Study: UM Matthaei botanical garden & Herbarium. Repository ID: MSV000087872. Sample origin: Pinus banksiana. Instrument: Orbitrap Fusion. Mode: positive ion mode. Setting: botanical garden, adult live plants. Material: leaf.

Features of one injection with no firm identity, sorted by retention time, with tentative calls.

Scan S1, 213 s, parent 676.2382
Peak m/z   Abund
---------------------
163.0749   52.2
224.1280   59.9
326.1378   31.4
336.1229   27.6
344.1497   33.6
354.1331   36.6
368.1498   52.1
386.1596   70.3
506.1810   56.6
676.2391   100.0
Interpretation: Ion C36H38NO12+, likely [M+H]+ of C36H37NO12; structure open. (p = 0.88).
Peak assignments: 676.2391 C36H38NO12+ precursor | 506.1810 C28H28NO8+ | 386.1596 C21H24NO6+ | 368.1498 C21H22NO5+ | 354.1331 C20H20NO5+ | 344.1497 C19H22NO5+ | 336.1229 C20H18NO4+ | 326.1378 C19H20NO4+ | 224.1280 C12H18NO3+ | 163.0749 C10H11O2+

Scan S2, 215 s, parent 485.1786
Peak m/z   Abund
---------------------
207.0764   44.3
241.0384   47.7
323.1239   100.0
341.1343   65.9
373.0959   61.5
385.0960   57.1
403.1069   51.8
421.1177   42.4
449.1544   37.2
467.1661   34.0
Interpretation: Best ion formula, uncertain: C21H29N2O11+. This scan alone may not settle the call. (p = 0.72).
Peak assignments: 467.1661 C21H27N2O10+ (loss of H2O) | 449.1544 C21H25N2O9+ (loss of 2 H2O) | 341.1343 C15H21N2O7+ | 323.1239 C15H19N2O6+ | 241.0384 C13H7NO4+• | 207.0764 C10H11N2O3+

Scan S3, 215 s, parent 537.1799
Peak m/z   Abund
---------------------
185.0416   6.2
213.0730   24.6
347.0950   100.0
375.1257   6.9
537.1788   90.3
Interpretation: Ion C20H34NaO15+, likely [M+Na]+ of C20H34O15; structure open. (p = 0.84).
Peak assignments: 537.1788 C20H34NaO15+ precursor | 375.1257 C14H24NaO10+ | 347.0950 C12H20NaO10+ | 213.0730 C8H14NaO5+ | 185.0416 C6H10NaO5+

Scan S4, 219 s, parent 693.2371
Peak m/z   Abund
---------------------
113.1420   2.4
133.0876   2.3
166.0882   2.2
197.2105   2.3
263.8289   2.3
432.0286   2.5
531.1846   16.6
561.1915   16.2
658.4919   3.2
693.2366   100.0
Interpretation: Best ion formula, uncertain: C31H42NaO16+.

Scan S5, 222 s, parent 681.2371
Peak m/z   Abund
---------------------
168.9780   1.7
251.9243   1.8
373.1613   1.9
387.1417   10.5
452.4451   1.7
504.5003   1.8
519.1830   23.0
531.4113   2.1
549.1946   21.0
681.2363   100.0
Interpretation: Ion C30H42NaO16+, likely [M+Na]+ of C30H42O16; structure open. (p = 0.75).
Peak assignments: 681.2363 C30H42NaO16+ precursor | 549.1946 C25H34NaO12+ | 519.1830 C24H32NaO11+ | 387.1417 C19H24NaO7+ | 373.1613 C19H26NaO6+

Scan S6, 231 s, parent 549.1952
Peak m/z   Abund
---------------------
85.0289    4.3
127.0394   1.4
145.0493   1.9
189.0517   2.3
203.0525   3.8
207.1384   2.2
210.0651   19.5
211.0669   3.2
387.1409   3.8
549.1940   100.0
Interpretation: Ion C25H34NaO12+, likely [M+Na]+ of C25H34O12; structure open. (p = 0.72).
Possible structures for C25H34O12 [M+Na]+ (probability): 0.14 C=C1CC23CC1(OC1OC(CO)C(O)C(O)C1O)CCC2C12CC(O)C(O)C(C)(C(=O)O1)C2C3C(=O)O | 0.05 Phaseolus epsilon, C=C1CC23CC1(O)CCC2C12CC(OC4OC(CO)C(O)C(O)C4O)C(O)C(C)(C(=O)O1)C2C3C(=O)O | 0.81 other
Peak assignments: 549.1940 C25H34NaO12+ precursor | 387.1409 C19H24NaO7+ | 210.0651 C12H11NaO2+• | 207.1384 C13H19O2+ | 203.0525 C6H12NaO6+ | 189.0517 C9H10NaO3+ | 145.0493 C6H9O4+ | 127.0394 C6H7O3+ | 85.0289 C4H5O2+

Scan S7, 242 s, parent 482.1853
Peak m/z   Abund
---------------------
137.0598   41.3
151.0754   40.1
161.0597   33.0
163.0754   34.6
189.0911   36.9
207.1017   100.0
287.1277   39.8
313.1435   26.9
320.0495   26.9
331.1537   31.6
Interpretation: Best ion formula, uncertain: C23H32NO8S+. (p = 0.83).
Peak assignments: 331.1537 C19H23O5+ | 313.1435 C19H21O4+ | 287.1277 C17H19O4+ | 207.1017 C12H15O3+ | 189.0911 C12H13O2+ | 163.0754 C10H11O2+ | 161.0597 C10H9O2+ | 151.0754 C9H11O2+ | 137.0598 C8H9O2+

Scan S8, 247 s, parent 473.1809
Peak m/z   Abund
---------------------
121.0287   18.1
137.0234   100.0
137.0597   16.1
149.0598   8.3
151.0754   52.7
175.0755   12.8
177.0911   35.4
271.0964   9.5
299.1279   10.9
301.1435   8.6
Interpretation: Best ion formula, uncertain: C25H29O9+. This scan alone may not settle the call. (p = 0.74).
Peak assignments: 301.1435 C18H21O4+ | 299.1279 C18H19O4+ | 271.0964 C16H15O4+ | 177.0911 C11H13O2+ | 175.0755 C11H11O2+ | 151.0754 C9H11O2+ | 149.0598 C9H9O2+ | 137.0597 C8H9O2+ | 137.0234 C7H5O3+ | 121.0287 C7H5O2+
